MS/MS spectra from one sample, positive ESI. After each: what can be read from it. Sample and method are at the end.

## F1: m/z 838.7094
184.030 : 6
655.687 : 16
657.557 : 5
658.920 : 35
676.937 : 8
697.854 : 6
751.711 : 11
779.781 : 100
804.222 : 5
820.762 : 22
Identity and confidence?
The ion is C50H96NO8+. This scan alone may not settle the call. tR 63.3 min.

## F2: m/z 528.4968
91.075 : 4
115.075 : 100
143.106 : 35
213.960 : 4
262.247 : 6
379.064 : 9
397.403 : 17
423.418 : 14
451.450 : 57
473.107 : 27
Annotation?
Best ion formula, uncertain: C32H66NO4+. (p = 0.77). tR 63.3 min.
Peak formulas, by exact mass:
- 451.450 C30H59O2+ (loss of C2H7NO2)
- 423.418 C28H55O2+
- 397.403 C26H53O2+
- 143.106 C8H15O2+
- 115.075 C6H11O2+
- 91.075 C4H11O2+

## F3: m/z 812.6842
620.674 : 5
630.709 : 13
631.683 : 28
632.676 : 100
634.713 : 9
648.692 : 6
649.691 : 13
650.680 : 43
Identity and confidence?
Best ion formula, uncertain: C48H92NO8+. The selected precursor is its M+2 isotope peak. tR 63.1 min.

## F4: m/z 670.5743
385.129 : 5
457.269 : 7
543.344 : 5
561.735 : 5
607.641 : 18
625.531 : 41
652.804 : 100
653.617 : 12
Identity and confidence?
Likely inorganic or metal-containing ion. (p = 0.65). tR 63.0 min.

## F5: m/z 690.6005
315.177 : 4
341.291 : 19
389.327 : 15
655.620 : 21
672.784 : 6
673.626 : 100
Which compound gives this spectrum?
Best ion formula, uncertain: C43H80NO5+. This scan alone may not settle the call. Much of the strong signal is not assigned to this ion. tR 63.3 min.

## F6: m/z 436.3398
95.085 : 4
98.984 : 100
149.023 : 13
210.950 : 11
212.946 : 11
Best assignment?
Best ion formula, uncertain: C26H46NO4+. Much of the strong signal is not assigned to this ion. tR 63.1 min.

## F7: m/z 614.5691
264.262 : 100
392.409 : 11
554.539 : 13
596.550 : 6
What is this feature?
Best ion formula, uncertain: C37H76NO5+. This scan alone may not settle the call. tR 63.3 min.

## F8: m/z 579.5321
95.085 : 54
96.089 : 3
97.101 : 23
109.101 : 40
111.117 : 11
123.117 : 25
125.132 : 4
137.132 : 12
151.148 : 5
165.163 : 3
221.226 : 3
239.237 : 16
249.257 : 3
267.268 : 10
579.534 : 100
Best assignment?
Best ion formula, uncertain: C37H71O4+. tR 63.3 min.
Peak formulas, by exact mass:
- 579.534 precursor
- 267.268 C18H35O+
- 249.257 C18H33+
- 239.237 C16H31O+
- 221.226 C16H29+
- 165.163 C12H21+
- 151.148 C11H19+
- 137.132 C10H17+
- 125.132 C9H17+
- 123.117 C9H15+
- 111.117 C8H15+
- 109.101 C8H13+
- 97.101 C7H13+
- 95.085 C7H11+

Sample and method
Sample origin: Mus musculus
MS platform: LTQ Orbitrap Velos
Preparation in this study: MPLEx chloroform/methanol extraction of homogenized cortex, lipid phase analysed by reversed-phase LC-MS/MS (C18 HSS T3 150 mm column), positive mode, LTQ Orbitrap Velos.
Sample: time: 6 days; material: brain cortex; treatment: wild-type West Nile virus; method: LC-MS/MS lipidomics, positive mode, C18 150 mm; extract: MPLEx chloroform/methanol, lipid phase; strain: C57BL/6J
Project: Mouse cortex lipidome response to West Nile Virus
Keywords: omics, lipidomics, WNV
MassIVE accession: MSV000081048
